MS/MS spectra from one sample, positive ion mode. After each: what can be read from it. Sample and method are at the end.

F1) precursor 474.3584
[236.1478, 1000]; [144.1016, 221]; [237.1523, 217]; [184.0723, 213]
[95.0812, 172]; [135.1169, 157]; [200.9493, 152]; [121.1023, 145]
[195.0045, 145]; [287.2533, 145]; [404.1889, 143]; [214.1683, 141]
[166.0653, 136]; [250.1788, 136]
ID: Tentative composition C29H48NO4+. Much of the strong signal is not assigned to this ion. Observed at 6.5 min.

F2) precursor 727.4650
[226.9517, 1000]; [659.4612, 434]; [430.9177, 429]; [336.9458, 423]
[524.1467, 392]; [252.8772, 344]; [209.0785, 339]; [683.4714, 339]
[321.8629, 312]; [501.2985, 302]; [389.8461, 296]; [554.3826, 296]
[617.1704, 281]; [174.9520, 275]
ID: Tentative composition C41H69NaO7P+. This ion alone may not settle the call. Much of the strong signal is not assigned to this ion. Observed at 10.0 min.

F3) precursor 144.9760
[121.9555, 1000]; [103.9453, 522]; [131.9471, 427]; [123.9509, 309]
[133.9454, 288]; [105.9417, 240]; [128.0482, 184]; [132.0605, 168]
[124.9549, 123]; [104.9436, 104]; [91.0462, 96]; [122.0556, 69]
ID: Likely inorganic or metal-containing ion. Observed at 11.2 min.

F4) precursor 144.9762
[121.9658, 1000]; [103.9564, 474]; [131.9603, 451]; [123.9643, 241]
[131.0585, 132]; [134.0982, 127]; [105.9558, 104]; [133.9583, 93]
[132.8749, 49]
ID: Likely inorganic or metal-containing ion. Observed at 11.8 min.

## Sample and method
Organism or sample type: Acropora yongei
Instrument: maXis
Run details: extract: 70% methanol; material: coral tissue extract; method: C18 UPLC, positive ESI, maXis Q-TOF
Project: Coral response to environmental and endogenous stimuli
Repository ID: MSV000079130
